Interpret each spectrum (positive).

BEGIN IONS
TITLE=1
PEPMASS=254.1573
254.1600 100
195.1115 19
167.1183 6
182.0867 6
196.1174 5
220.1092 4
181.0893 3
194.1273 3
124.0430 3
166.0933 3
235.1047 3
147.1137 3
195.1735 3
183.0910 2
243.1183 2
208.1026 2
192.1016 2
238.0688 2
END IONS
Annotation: Best ion formula, uncertain: C11H20N5O2+. This scan alone may not settle the call. Elutes at 48 s.

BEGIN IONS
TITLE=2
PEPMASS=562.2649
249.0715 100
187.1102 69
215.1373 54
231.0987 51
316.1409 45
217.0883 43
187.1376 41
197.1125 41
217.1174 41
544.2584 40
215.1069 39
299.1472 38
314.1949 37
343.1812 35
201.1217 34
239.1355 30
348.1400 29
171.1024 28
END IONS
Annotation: Mass differences fit H2O to 544.2584. Elutes at 138 s.

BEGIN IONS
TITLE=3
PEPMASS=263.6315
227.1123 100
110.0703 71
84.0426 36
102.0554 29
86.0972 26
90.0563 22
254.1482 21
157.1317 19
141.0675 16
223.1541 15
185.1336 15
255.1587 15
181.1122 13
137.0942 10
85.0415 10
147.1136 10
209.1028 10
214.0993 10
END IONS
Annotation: Not annotated. Elutes at 112 s.

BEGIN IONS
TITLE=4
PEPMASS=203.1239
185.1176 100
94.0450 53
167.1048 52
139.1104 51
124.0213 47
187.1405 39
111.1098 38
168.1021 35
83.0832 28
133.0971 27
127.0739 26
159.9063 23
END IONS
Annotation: Mass differences fit 2 H2O to 167.1048, CH2O2 + H2O to 139.1104. Elutes at 219 s.

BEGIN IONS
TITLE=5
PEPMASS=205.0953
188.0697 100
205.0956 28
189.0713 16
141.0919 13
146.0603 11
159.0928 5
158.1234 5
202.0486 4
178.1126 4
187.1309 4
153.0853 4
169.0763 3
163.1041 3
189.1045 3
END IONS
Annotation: Likely Tryptophan, NC(Cc1c[nH]c2ccccc12)C(=O)O (C11H12N2O2, [M+H]+). (p = 0.75). Elutes at 58 s.
Fragment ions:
- 146.0603: C9H8NO+ loss of C2H5NO
- 159.0928: C10H11N2+ tryptophan immonium
- 188.0697: C11H10NO2+ loss of NH3
- 205.0956: C11H13N2O2+ precursor
Candidates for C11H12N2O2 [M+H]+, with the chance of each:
- Tryptophan, NC(Cc1c[nH]c2ccccc12)C(=O)O, p=75%
- none of these, p=25%

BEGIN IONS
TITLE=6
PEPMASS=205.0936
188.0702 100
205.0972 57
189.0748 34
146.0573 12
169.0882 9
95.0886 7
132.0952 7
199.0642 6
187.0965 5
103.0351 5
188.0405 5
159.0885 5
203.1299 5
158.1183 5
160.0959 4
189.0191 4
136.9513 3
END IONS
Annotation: Likely Tryptophan, NC(Cc1c[nH]c2ccccc12)C(=O)O (C11H12N2O2, [M+H]+). This scan alone may not settle the call. (p = 0.72). Elutes at 57 s.
Fragment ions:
- 188.0702: C11H10NO2+ loss of NH3
- 205.0972: C11H13N2O2+ precursor
Candidates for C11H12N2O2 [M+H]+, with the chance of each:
- Tryptophan, NC(Cc1c[nH]c2ccccc12)C(=O)O, p=72%
- none of these, p=28%

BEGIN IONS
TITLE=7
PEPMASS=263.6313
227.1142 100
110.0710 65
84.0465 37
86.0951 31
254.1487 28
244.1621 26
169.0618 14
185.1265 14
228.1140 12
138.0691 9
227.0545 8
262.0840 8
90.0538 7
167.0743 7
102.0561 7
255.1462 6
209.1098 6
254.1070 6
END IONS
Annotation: No confident match or formula. Elutes at 112 s.

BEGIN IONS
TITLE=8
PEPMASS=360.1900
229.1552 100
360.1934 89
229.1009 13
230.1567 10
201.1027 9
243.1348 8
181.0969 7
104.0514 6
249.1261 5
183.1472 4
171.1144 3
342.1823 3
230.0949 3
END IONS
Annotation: Tentatively Met-Pro-Ile, CCC(C)C(NC(=O)C1CCCN1C(=O)C(N)CCSC)C(=O)O or a related isomer (C16H29N3O4S, [M+H]+). (p = 0.52). Elutes at 160 s.
Fragment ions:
- 104.0514: C7H6N+
- 181.0969: C9H13N2O2+ loss of C7H17NO2S
- 229.1009: C10H17N2O2S+ loss of C6H13NO2
- 229.1552: C11H21N2O3+ loss of C5H9NOS
- 243.1348: C11H19N2O4+ loss of C5H11NS
- 360.1934: C16H30N3O4S+ precursor
Candidates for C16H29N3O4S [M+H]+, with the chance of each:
- Met-Pro-Ile, CCC(C)C(NC(=O)C1CCCN1C(=O)C(N)CCSC)C(=O)O, p=21%
- Met-Pro-Leu, CSCCC(N)C(=O)N1CCCC1C(=O)NC(CC(C)C)C(=O)O, p=17%
- none of these, p=62%

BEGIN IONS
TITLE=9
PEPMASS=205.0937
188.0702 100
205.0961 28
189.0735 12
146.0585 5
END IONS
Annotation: Likely Tryptophan, NC(Cc1c[nH]c2ccccc12)C(=O)O (C11H12N2O2, [M+H]+). (p = 0.78). Elutes at 102 s.
Fragment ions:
- 188.0702: C11H10NO2+ loss of NH3
- 205.0961: C11H13N2O2+ precursor
Candidates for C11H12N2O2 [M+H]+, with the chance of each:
- Tryptophan, NC(Cc1c[nH]c2ccccc12)C(=O)O, p=78%
- none of these, p=22%

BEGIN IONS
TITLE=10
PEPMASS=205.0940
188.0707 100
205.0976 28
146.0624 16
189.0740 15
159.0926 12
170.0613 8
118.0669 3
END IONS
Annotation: Tentatively Tryptophan, NC(Cc1c[nH]c2ccccc12)C(=O)O (C11H12N2O2, [M+H]+). (p = 0.68). Elutes at 94 s.
Fragment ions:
- 159.0926: C10H11N2+ loss of CH2O2
- 170.0613: C11H8NO+ loss of H2O + NH3
- 188.0707: C11H10NO2+ loss of NH3
- 205.0976: C11H13N2O2+ precursor
Candidates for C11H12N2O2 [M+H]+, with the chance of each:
- Tryptophan, NC(Cc1c[nH]c2ccccc12)C(=O)O, p=68%
- none of these, p=32%

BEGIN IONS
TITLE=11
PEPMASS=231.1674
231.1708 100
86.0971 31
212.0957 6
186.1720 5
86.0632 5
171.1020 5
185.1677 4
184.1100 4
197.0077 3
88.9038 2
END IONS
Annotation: Best ion formula, uncertain: C11H23N2O3+. This scan alone may not settle the call. (p = 0.86). Elutes at 86 s.
Fragment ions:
- 86.0971: C5H12N+ loss of C6H11NO3
- 171.1020: C9H15O3+ loss of C2H8N2
- 231.1708: C11H23N2O3+ precursor

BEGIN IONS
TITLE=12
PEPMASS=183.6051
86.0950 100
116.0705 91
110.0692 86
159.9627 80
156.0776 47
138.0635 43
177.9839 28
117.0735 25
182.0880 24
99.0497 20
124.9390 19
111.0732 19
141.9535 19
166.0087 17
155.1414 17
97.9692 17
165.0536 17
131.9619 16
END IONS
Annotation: No annotation. Elutes at 71 s.

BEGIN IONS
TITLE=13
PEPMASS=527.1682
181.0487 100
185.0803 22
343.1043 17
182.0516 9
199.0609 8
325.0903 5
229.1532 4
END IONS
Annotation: Tentatively COc1cc(C(=O)OCC2OC(Oc3cc(OC)c(OC)c(OC)c3)C(O)C(O)C2O)cc(OC)c1O or a related isomer (C24H30O13, [M+H]+). Likely class: Tannins. (p = 0.53). Elutes at 206 s.
Fragment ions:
- 181.0487: C9H9O4+
- 185.0803: C9H13O4+
- 199.0609: C9H11O5+
- 325.0903: C15H17O8+
- 343.1043: C15H19O9+ loss of C9H12O4
Candidates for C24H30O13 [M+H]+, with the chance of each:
- COc1cc(C(=O)OCC2OC(Oc3cc(OC)c(OC)c(OC)c3)C(O)C(O)C2O)cc(OC)c1O, p=12%
- COc1cc(OC)c(OC2OC(COC(=O)c3cc(OC)c(O)c(OC)c3)C(O)C(O)C2O)c(OC)c1 (in silico), p=4%
- none of these, p=84%

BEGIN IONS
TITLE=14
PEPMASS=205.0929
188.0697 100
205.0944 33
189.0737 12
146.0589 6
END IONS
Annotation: Likely formula C11H12N2O2 ([M+H]+, ion C11H13N2O2+). (p = 0.82). Elutes at 92 s.
Fragment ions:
- 146.0589: C9H8NO+ loss of C2H5NO
- 188.0697: C11H10NO2+ loss of NH3
Candidates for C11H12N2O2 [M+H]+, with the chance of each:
- 2-(1H-indol-3-ylmethylamino)acetic acid, O=C(O)CNCc1c[nH]c2ccccc12, p=13%
- Tryptophan, NC(Cc1c[nH]c2ccccc12)C(=O)O, p=5%
- none of these, p=82%

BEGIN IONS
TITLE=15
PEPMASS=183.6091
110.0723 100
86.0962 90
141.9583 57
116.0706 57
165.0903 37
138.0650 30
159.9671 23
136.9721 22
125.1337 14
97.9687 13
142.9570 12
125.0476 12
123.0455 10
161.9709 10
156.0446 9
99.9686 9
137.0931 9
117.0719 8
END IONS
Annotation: Unknown. Elutes at 69 s.

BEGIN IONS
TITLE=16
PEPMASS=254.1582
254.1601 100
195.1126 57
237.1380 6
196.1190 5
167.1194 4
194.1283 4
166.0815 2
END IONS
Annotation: Tentatively Verpacamide A, NC(N)=NCCCC1NC(=O)C2CCCN2C1=O or a related isomer (C11H19N5O2, [M+H]+). (p = 0.57). Elutes at 56 s.
Fragment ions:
- 167.1194: C9H15N2O+ loss of C2H5N3O
- 194.1283: C10H16N3O+ loss of CH4N2O
- 195.1126: C10H15N2O2+ loss of CH5N3
- 196.1190: C8H14N5O+ loss of C3H6O
- 254.1601: C11H20N5O2+ precursor
Candidates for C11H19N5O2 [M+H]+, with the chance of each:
- Verpacamide A, NC(N)=NCCCC1NC(=O)C2CCCN2C1=O, p=57%
- none of these, p=43%

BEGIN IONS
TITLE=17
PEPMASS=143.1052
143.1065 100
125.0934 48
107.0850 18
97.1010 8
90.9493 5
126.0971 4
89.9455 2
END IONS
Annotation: Composition C8H15O2+; not identified further. This scan alone may not settle the call. Elutes at 107 s.

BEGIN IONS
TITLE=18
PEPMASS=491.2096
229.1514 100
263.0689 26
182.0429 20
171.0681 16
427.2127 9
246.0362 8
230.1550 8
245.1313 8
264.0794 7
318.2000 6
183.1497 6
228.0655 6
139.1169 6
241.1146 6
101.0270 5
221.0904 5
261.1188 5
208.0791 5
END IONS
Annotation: Best ion formula, uncertain: C20H35N4O8S+. This scan alone may not settle the call. (p = 0.62). Elutes at 135 s.
Fragment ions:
- 183.1497: C10H19N2O+
- 208.0791: C11H14NOS+

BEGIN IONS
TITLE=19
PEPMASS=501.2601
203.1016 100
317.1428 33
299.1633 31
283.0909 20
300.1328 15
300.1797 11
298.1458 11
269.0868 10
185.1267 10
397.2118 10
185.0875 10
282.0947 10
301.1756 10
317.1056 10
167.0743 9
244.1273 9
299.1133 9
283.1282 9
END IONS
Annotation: No confident match or formula. Elutes at 110 s.

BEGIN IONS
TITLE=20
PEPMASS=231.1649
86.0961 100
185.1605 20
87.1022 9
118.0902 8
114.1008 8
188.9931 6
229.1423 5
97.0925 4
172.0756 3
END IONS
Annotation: Mass differences fit CH2O2 to 185.1605. By mass alone: 86.0961 C5H12N+. Possible markers: 86.0961 (leucine or isoleucine immonium). Elutes at 88 s.

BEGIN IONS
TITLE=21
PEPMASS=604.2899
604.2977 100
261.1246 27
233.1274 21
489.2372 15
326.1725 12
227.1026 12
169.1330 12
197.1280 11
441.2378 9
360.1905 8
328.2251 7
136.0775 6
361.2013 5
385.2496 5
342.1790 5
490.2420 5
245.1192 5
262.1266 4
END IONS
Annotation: [M+H]+ of C29H41N5O9; probably beta-casochemotide-1, CC(C)C(NC(=O)C1CCCN1C(=O)C(N)Cc1ccc(O)cc1)C(=O)NC(CCC(=O)O)C(=O)N1CCCC1C(=O)O or a near isomer. Likely class: Polypeptides. (p = 0.71). Elutes at 151 s.
Fragment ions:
- 136.0775: C8H10NO+
- 169.1330: C9H17N2O+
- 197.1280: C10H17N2O2+
- 227.1026: C10H15N2O4+
- 245.1192: C15H17O3+
- 261.1246: C14H17N2O3+
- 489.2372: C24H33N4O7+ loss of C5H9NO2
- 604.2977: C29H42N5O9+ precursor
Candidates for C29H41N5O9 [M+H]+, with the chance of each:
- beta-casochemotide-1, CC(C)C(NC(=O)C1CCCN1C(=O)C(N)Cc1ccc(O)cc1)C(=O)NC(CCC(=O)O)C(=O)N1CCCC1C(=O)O, p=71%
- none of these, p=29%

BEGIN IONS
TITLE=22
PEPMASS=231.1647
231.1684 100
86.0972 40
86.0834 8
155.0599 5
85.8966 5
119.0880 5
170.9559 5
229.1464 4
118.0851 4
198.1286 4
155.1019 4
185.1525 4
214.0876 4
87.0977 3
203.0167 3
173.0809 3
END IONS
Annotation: By mass alone: 86.0972 C5H12N+. Possible markers: 86.0972 (leucine or isoleucine immonium). Elutes at 85 s.

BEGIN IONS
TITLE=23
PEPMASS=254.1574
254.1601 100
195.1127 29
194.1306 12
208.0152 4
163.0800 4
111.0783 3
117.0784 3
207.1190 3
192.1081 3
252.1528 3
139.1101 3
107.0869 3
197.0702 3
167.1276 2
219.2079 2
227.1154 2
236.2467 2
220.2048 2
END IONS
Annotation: Tentatively Verpacamide A, NC(N)=NCCCC1NC(=O)C2CCCN2C1=O or a related isomer (C11H19N5O2, [M+H]+). This scan alone may not settle the call. (p = 0.52). Elutes at 51 s.
Fragment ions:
- 107.0869: C8H11+ loss of C3H9N5O2
- 194.1306: C10H16N3O+ loss of CH4N2O
- 195.1127: C10H15N2O2+ loss of CH5N3
Candidates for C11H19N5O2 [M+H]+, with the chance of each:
- Verpacamide A, NC(N)=NCCCC1NC(=O)C2CCCN2C1=O, p=52%
- none of these, p=48%

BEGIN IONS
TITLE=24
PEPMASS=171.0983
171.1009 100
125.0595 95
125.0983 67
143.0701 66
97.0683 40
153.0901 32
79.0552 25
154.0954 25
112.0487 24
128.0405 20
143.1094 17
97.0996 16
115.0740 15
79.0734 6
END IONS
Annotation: Mass differences fit H2O to 153.0901, C2H2O3 to 97.0996. Elutes at 213 s.

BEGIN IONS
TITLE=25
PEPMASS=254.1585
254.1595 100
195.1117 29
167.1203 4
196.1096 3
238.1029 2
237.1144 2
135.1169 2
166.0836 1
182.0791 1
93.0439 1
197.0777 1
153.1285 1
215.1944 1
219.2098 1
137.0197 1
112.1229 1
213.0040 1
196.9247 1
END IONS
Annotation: Tentatively Verpacamide A, NC(N)=NCCCC1NC(=O)C2CCCN2C1=O or a related isomer (C11H19N5O2, [M+H]+). This scan alone may not settle the call. (p = 0.55). Elutes at 54 s.
Fragment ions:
- 93.0439: C5H5N2+ loss of C6H15N3O2
- 196.1096: C9H14N3O2+ loss of C2H6N2
- 254.1595: C11H20N5O2+ precursor
Candidates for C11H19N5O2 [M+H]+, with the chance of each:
- Verpacamide A, NC(N)=NCCCC1NC(=O)C2CCCN2C1=O, p=55%
- none of these, p=45%

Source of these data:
Organism or sample type: Mus musculus
Acquired on: maXis
Preparation in this study: Mouse samples and SA113 culture extracts (EtOAc/CHCl3 or MeOH) analysed by LC-MS on a maXis qTOF instrument.
Study design: Mice with atopic dermatitis model samples grouped G1 to G4 were analysed by LC-MS, alongside cultures of Staphylococcus aureus SA113 extracted with different solvents. Blanks and a standard mix were run for quality control.
Sample metadata: group: G1
Project: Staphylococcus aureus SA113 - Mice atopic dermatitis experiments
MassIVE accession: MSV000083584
